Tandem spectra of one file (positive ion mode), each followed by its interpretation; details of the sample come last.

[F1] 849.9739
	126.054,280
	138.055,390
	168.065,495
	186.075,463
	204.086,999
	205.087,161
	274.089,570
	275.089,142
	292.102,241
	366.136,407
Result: Fragments with one fitting formula: 168.065 C8H10NO3+, 138.055 C7H8NO2+. Formula: undetermined. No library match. Elutes at 14 s.

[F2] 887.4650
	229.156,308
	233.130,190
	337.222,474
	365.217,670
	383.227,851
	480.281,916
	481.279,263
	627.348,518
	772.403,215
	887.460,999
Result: Likely formula C46H62N8O10 ([M+H]+, ion C46H63N8O10+). Estimated probability 0.90. Elutes at 131 s.
Possible structures for C46H62N8O10 [M+H]+ (probability): CCC(C)C(NC(=O)C1CCCN1C(=O)CNC(=O)C1CCCN1C(=O)C(Cc1ccccc1)NC(=O)C1CCCN1C(=O)C(N)Cc1ccc(O)cc1)C(=O)N1CCCC1C(=O)O (0.38) | CC(C)CC(NC(=O)C1CCCN1C(=O)CNC(=O)C1CCCN1C(=O)C(Cc1ccccc1)NC(=O)C1CCCN1C(=O)C(N)Cc1ccc(O)cc1)C(=O)N1CCCC1C(=O)O (in silico) (0.03) | something else (0.59)
Peaks: 229.156 C14H19N3+• | 887.460 C46H63N8O10+ (precursor)

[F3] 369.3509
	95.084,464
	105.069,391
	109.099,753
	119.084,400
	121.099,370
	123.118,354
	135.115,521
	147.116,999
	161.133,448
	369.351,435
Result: Tentatively 5-beta-cholestan-3-beta,6-beta-diol, CC(C)CCCC(C)C1CCC2C3CC(O)C4CC(O)CCC4(C)C3CCC12C or a related isomer (C27H48O2, [M+H-2H2O]+). Elutes at 267 s.

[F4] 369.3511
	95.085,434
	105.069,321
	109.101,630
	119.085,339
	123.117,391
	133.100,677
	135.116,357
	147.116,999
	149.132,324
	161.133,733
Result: Tentatively 5beta-cholestane-3alpha,7alpha-diol, CC(C)CCCC(C)C1CCC2C3C(O)CC4CC(O)CCC4(C)C3CCC12C or a related isomer (C27H48O2, [M+H-2H2O]+). Estimated probability 0.51. Elutes at 299 s.
Possible structures for C27H48O2 [M+H-2H2O]+ (probability): 5-beta-cholestan-3-beta,6-beta-diol, CC(C)CCCC(C)C1CCC2C3CC(O)C4CC(O)CCC4(C)C3CCC12C (0.13) | CC(C)CCCC(C)C1CCC2C3CCC4CC(O)CC(O)C4(C)C3CCC12C (0.06) | 5beta-cholestane-3alpha,7alpha-diol, CC(C)CCCC(C)C1CCC2C3C(O)CC4CC(O)CCC4(C)C3CCC12C (0.05) | 5alpha-Hydroxycholesterol, CC(C)CCCC(C)C1CCC2C3CCC4(O)CC(O)CCC4(C)C3CCC12C (0.05) | something else (0.71)
Peaks: 95.085 C7H11+ | 105.069 C8H9+ | 109.101 C8H13+ | 119.085 C9H11+ | 123.117 C9H15+ | 133.100 C10H13+ | 135.116 C10H15+ | 147.116 C11H15+ | 149.132 C11H17+

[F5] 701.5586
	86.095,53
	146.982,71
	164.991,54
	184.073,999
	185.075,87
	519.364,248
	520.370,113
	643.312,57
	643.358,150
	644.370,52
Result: Probably SM 34:2;O2, C39H77N2O6P, as [M+H]+. Estimated probability 0.88. Elutes at 311 s.
Peaks: 146.982 C4H4O4P+ | 184.073 C5H15NO4P+

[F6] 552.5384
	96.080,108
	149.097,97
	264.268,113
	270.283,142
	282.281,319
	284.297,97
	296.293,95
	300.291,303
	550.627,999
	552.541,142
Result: Fragments with one fitting formula: 96.080 C6H10N+. Formula: undetermined. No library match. Elutes at 431 s.

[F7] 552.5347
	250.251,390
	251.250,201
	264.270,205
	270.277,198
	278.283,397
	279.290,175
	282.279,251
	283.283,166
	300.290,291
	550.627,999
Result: Ion formula probably C35H70NO3+. Elutes at 455 s.

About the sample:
Species: Mus musculus
Acquired on: impact
Genotype: ApoE knockout
Material: feces
Data set: ApoE-Knockout Mice Hypoxia Antibiotics
